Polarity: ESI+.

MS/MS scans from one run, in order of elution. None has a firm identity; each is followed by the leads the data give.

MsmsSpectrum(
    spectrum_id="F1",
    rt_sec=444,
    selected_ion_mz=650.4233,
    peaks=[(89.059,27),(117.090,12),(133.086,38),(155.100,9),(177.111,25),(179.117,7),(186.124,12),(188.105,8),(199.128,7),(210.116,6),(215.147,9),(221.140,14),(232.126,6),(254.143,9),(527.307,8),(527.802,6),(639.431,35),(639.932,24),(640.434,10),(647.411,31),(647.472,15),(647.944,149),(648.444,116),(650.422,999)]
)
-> By mass alone: 133.086 C6H13O3+, 89.059 C4H9O2+. Often a marker: 133.086 (polyethylene glycol unit), 89.059 (polyethylene glycol unit); isomers are possible. Formula: undetermined. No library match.

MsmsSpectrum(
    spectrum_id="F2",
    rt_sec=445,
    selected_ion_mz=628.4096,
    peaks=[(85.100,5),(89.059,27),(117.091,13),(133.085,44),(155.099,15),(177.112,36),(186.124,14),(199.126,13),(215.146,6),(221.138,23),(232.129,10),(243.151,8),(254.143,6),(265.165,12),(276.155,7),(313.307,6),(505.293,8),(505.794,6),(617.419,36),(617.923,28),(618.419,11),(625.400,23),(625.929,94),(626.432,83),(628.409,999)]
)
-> Ion formula probably C30H62NO10S+. This scan alone may not settle the call.

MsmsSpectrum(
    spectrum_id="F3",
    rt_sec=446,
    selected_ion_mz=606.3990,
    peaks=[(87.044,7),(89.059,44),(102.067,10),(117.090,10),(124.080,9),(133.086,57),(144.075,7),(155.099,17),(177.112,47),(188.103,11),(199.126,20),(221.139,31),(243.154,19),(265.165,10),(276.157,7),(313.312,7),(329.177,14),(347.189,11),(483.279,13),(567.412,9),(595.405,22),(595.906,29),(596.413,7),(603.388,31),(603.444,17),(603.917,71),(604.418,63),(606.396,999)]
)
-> By mass alone: 133.086 C6H13O3+, 87.044 C4H7O2+. Often a marker: 133.086 (polyethylene glycol unit); isomers are possible. Formula: undetermined. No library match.

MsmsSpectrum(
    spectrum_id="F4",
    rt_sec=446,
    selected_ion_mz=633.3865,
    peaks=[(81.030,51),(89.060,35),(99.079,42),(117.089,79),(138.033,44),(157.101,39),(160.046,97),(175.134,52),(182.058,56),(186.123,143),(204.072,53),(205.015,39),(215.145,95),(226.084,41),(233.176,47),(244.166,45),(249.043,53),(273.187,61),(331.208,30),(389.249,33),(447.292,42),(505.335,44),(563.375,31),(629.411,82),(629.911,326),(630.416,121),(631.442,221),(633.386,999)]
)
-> By mass alone: 157.101 C12H13+, 89.060 C4H9O2+. Formula: undetermined. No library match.

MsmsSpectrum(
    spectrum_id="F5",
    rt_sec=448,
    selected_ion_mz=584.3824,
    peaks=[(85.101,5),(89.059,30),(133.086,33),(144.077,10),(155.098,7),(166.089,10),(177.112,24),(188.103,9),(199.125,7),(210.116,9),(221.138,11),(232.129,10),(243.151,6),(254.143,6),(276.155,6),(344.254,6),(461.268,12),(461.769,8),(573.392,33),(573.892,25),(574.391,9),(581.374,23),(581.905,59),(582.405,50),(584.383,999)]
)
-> By mass alone: 144.077 C5H10N3O2+, 133.086 C6H13O3+, 89.059 C4H9O2+, 85.101 C6H13+. Often a marker: 133.086 (polyethylene glycol unit), 89.059 (polyethylene glycol unit); isomers are possible. Formula: undetermined. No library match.

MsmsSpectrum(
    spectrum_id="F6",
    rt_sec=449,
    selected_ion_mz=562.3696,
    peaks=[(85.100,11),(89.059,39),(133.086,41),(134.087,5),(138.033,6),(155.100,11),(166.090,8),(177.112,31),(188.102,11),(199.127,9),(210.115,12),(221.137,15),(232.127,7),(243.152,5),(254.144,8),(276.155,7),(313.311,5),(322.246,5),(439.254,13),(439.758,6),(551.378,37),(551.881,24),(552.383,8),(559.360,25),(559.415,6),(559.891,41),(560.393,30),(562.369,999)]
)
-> By mass alone: 133.086 C6H13O3+, 89.059 C4H9O2+. Often a marker: 133.086 (polyethylene glycol unit), 89.059 (polyethylene glycol unit); isomers are possible. Formula: undetermined. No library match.

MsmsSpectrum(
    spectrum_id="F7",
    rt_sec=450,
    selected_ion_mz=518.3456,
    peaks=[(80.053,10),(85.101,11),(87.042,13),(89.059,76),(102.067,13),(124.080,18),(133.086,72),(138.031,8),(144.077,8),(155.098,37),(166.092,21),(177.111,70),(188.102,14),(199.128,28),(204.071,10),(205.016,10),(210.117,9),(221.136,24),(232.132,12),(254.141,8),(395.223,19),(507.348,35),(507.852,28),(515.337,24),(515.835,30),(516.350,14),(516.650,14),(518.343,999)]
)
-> By mass alone: 133.086 C6H13O3+, 89.059 C4H9O2+, 85.101 C6H13+. Often a marker: 133.086 (polyethylene glycol unit), 89.059 (polyethylene glycol unit); isomers are possible. Formula: undetermined. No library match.

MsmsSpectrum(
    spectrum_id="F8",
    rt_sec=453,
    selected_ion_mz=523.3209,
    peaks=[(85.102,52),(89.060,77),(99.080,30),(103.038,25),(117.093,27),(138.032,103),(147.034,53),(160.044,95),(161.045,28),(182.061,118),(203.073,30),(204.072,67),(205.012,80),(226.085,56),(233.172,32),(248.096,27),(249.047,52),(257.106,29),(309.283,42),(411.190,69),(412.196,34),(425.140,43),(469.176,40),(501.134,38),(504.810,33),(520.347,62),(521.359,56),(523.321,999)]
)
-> By mass alone: 89.060 C4H9O2+, 85.102 C6H13+. Often a marker: 89.060 (polyethylene glycol unit); isomers are possible. Formula: undetermined. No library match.

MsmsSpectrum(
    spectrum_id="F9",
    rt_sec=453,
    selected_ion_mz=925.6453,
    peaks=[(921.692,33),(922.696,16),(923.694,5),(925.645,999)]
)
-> Ion formula probably C46H94NaO16+. Another ion of the same compound would help confirm this.

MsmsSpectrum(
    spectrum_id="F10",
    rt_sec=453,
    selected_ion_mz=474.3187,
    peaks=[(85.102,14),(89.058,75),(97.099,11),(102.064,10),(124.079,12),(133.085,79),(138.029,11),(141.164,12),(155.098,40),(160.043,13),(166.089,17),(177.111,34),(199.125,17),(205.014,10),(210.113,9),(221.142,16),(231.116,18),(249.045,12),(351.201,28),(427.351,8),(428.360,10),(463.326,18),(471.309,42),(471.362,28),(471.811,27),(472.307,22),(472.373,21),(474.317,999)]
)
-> By mass alone: 141.164 C10H21+, 138.029 C5H4N3O2+. Formula: undetermined. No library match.

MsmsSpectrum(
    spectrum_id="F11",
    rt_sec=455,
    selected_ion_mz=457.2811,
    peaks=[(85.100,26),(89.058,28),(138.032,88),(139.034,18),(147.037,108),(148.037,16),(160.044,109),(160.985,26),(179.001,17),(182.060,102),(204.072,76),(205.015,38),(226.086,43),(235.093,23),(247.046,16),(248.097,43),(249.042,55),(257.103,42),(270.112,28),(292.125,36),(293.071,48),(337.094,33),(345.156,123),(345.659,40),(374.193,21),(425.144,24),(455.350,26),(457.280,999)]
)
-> By mass alone: 85.100 C6H13+. Formula: undetermined. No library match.

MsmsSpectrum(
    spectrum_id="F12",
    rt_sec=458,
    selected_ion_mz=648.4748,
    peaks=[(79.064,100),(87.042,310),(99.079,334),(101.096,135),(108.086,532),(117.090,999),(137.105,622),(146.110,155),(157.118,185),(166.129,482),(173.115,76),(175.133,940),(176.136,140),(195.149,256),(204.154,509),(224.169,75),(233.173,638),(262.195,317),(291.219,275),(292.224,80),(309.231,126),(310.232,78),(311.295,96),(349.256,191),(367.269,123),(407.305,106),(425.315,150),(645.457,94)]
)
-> By mass alone: 101.096 C6H13O+. Formula: undetermined. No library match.

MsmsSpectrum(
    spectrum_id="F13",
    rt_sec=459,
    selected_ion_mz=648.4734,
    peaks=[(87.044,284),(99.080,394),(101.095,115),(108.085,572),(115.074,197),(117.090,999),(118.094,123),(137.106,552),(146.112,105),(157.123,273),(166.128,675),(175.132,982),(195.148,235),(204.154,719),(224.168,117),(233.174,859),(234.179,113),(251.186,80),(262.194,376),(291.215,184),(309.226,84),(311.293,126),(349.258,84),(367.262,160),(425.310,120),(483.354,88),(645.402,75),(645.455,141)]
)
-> By mass alone: 157.123 C9H17O2+, 99.080 C6H11O+, 87.044 C4H7O2+. Formula: undetermined. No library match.

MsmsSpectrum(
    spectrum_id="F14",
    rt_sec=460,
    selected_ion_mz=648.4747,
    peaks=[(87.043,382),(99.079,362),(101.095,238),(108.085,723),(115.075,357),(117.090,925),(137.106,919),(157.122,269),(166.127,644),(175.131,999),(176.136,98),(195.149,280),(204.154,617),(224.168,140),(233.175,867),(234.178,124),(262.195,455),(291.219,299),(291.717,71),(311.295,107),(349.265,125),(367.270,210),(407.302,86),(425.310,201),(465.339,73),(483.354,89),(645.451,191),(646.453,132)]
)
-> By mass alone: 157.122 C9H17O2+, 115.075 C6H11O2+, 87.043 C4H7O2+. Formula: undetermined. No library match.

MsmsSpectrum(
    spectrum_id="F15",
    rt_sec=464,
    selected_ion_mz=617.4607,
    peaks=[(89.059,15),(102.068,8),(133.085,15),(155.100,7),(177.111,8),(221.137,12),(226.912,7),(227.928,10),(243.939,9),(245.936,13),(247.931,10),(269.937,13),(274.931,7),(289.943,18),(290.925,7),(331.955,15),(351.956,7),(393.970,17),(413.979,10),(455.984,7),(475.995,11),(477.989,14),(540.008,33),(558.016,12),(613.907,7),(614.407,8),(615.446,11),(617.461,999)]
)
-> The ion is C32H66NaO9+. Another ion of the same compound would help confirm this.

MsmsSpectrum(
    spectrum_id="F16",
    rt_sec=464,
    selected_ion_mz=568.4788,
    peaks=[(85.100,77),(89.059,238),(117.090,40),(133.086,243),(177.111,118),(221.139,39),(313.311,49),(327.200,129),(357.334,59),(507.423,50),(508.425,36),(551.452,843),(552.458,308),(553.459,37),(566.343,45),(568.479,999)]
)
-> Ion formula probably C30H66NO8+. Another ion of the same compound would help confirm this. Estimated probability 0.89.
Peak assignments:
- 568.479: C30H66NO8+ (precursor)
- 551.452: C30H63O8+
- 507.423: C28H59O7+
- 327.200: C14H31O8+

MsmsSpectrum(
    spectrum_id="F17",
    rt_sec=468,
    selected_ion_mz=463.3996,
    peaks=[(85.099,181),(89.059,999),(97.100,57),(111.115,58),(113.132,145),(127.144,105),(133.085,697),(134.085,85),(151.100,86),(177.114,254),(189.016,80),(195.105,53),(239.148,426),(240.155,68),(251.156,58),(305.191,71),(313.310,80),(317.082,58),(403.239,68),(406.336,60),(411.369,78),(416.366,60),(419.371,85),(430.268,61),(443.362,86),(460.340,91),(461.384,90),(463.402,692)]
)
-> Candidate ion formulas, none certain: C26H55O6+, score 0.71. If right, neutral C26H54O6, [M+H]+. If C26H55O6+: main product ions: 419.371 C24H51O5+, 313.310 C20H41O2+, 239.148 C10H23O6+, 113.132 C8H17+. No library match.

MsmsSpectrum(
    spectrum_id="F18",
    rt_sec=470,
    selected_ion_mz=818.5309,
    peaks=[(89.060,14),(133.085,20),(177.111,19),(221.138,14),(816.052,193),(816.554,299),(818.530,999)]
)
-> Ion formula probably C46H77NO9P+. This scan alone may not settle the call.

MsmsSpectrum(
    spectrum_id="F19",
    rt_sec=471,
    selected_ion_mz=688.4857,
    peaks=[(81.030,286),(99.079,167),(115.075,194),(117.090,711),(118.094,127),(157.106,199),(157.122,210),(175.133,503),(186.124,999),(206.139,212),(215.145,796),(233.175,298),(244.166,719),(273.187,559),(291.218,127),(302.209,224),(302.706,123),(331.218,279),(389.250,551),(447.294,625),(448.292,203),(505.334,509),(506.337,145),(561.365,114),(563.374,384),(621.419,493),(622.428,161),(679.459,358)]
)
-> By mass alone: 115.075 C6H11O2+. Formula: undetermined. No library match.
